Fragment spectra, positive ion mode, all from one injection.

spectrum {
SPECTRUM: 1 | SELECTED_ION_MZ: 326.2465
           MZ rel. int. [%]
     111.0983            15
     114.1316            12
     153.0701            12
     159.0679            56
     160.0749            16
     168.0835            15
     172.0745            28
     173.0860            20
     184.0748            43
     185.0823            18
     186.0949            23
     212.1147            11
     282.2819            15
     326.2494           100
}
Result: Ranked ion formulas (unconfirmed): C22H32NO+ (38% of fragment height). Retention time: 7.8 min.

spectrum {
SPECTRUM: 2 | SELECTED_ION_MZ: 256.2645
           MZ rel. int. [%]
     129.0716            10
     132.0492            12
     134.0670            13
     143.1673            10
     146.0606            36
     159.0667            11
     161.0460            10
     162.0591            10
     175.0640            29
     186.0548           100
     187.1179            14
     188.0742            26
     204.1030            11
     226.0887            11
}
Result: No annotation. Retention time: 10.4 min.

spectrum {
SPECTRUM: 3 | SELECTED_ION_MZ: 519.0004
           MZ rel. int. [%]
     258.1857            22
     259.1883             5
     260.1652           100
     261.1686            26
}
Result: Ranked ion formulas (unconfirmed): C17H23BrCl2KN4O3+ (65% of fragment height). Retention time: 5.8 min.

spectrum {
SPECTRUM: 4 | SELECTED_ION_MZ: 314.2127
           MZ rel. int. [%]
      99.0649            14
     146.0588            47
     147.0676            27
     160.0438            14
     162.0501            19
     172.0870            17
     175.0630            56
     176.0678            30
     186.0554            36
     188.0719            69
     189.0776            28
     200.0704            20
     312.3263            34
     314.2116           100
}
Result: Likely formula C20H27NO2 ([M+H]+, ion C20H28NO2+). Retention time: 10.3 min.

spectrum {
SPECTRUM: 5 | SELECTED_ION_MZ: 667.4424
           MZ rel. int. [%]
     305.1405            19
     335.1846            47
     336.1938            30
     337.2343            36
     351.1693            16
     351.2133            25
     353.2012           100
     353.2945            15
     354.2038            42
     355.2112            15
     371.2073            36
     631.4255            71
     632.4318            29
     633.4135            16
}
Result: Ranked ion formulas (unconfirmed): C38H59N4O6+ (89% of fragment height). Retention time: 6.0 min.

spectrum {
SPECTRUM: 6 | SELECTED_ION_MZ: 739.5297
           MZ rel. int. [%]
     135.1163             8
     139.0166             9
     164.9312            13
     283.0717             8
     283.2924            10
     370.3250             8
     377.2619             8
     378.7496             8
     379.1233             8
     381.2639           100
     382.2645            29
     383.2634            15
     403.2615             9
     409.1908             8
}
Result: Small ions: 135.1163 C10H15+. Retention time: 8.0 min.

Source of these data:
Species: Pseudomonas aeruginosa
MS platform: maXis
Strain: PACF08
Treatment: no bicarbonate (control)
Dataset: Bicarbonate and Pseudomonas 3D
